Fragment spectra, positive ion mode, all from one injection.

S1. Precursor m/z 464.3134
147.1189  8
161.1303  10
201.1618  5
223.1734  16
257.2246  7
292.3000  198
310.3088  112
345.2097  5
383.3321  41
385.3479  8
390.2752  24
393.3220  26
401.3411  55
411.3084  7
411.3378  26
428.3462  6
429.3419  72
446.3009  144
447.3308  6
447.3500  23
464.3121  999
Tentative composition C23H47NO6P+. This scan alone may not settle the call. Retention time: 132 s.

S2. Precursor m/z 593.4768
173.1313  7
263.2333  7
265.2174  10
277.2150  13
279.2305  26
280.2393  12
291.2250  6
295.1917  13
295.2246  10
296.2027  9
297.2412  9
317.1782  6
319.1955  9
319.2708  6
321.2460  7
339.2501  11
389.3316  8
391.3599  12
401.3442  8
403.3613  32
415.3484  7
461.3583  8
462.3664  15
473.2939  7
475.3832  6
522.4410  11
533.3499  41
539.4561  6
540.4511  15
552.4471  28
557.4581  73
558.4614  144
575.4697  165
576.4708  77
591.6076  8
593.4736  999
Mass differences fit H2O to 575.4697, 2 H2O to 557.4581. No formula scored well. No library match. Retention time: 132 s.

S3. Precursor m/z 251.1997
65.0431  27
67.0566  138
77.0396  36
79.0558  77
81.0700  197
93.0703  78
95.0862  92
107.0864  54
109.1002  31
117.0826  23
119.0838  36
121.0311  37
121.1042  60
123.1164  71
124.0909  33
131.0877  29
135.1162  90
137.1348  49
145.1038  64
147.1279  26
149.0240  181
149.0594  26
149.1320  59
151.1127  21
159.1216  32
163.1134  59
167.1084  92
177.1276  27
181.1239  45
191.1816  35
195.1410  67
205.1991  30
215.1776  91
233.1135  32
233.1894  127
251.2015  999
Tentative composition C16H27O2+. This spectrum alone may not be enough to confirm it. Retention time: 133 s.

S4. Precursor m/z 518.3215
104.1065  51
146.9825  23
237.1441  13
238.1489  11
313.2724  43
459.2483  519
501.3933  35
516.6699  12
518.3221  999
Likely the lipid LPC 16:0 (C24H50NO7P, [M+Na]+). (p = 0.86). Retention time: 134 s.
Peaks:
  104.1065 C5H14NO+
  146.9825 C2H5NaO4P+
  313.2724 C19H37O3+
  459.2483 C21H41NaO7P+ loss of C3H9N
  518.3221 C24H50NNaO7P+ (precursor)

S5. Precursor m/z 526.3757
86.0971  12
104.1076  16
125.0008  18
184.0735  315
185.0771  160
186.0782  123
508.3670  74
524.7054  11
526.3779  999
Tentative composition C26H55NO7P+. What was isolated is the M+2 isotope of that ion. Retention time: 134 s.

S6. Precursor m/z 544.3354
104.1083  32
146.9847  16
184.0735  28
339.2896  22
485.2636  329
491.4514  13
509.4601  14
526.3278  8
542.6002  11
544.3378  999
Likely formula C26H52NO7P ([M+Na]+, ion C26H52NNaO7P+). Likely class: Glycerophospholipids. (p = 0.91). Retention time: 134 s.
Peaks:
  146.9847 C4H4O4P+
  339.2896 C21H39O3+
  485.2636 C23H43NaO7P+ loss of C3H9N
  544.3378 C26H52NNaO7P+ (precursor)

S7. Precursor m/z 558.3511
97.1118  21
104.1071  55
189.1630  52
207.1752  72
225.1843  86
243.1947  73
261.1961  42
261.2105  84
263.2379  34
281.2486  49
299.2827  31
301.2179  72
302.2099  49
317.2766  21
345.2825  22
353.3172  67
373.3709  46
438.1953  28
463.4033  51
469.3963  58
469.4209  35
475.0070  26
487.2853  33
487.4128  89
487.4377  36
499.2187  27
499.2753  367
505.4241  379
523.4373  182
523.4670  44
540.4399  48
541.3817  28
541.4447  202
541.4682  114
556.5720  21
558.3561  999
Tentative composition C27H54NNaO7P+. Retention time: 135 s.

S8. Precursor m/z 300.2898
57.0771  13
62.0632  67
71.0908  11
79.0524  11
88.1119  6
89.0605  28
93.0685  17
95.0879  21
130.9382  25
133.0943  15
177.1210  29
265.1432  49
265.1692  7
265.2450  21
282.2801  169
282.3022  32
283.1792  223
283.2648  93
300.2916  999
The ion is C18H38NO2+. This scan alone may not settle the call. Retention time: 135 s.

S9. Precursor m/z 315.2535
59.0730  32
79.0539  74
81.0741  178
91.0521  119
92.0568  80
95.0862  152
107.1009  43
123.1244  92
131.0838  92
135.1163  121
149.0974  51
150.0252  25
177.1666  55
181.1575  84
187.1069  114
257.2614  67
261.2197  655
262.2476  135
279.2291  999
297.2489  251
By mass alone: 95.0862 C7H11+, 79.0539 C6H7+. No formula scored well. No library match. Retention time: 146 s.

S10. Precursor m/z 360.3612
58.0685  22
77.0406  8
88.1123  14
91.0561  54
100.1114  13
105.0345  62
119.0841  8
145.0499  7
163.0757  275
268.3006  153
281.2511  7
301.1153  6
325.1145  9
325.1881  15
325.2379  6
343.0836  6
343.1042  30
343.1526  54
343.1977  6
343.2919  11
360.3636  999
The ion is C25H46N+. Retention time: 151 s.

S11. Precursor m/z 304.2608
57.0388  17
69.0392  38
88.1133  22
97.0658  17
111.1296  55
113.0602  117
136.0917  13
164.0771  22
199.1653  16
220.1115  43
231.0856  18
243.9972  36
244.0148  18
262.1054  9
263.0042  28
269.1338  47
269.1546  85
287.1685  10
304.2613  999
The ion is C18H35NNaO+. Another ion of the same compound would help confirm this. Retention time: 161 s.

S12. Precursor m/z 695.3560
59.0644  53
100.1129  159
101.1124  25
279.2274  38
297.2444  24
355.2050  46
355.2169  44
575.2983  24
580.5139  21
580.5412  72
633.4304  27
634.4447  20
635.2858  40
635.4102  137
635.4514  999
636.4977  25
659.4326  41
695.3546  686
Tentative composition C35H57N2O8P2+. Another ion of the same compound would help confirm this. Retention time: 163 s.

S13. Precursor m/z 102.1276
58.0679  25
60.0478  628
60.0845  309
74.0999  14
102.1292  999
Tentative composition C6H16N+. Retention time: 163 s.

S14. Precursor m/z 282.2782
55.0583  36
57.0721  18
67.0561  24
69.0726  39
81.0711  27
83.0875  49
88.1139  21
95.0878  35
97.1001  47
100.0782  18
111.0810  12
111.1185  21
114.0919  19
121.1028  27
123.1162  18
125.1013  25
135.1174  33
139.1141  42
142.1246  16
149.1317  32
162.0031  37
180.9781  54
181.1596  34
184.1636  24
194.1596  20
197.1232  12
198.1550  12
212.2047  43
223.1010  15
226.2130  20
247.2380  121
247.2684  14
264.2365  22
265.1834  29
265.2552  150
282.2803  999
The ion is C18H36NO+. Retention time: 164 s.

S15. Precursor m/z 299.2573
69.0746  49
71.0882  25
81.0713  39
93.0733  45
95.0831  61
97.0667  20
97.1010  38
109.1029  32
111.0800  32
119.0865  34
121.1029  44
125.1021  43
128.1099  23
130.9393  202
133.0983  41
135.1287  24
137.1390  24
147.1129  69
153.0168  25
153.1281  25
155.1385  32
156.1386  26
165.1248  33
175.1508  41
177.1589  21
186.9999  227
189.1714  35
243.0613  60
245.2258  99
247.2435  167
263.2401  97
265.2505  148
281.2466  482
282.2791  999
Tentative composition C18H35O3+. Some main peaks are unassigned, so the spectrum may be mixed. Retention time: 164 s.

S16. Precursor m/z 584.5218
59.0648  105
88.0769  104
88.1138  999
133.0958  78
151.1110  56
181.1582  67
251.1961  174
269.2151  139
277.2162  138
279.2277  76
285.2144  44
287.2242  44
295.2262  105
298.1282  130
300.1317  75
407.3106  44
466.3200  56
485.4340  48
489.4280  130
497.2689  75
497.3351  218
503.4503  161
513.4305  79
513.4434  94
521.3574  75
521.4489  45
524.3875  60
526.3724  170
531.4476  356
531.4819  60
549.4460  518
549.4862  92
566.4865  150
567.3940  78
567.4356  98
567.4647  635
Tentative composition C35H70NO5+. Retention time: 165 s.

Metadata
Study design: Lipidomics of plasma, kidney, sciatic nerve and retina from control (db/m) and diabetic (db/db) mice. The study compares diabetic with control animals within each tissue to look at microvascular complications.
Run type: pooled QC
Dataset: Metabolomics Workbench ST000672 - GNPS - Diabetic Microvascular Plasma/Tissue Comparison (part II)
Accession: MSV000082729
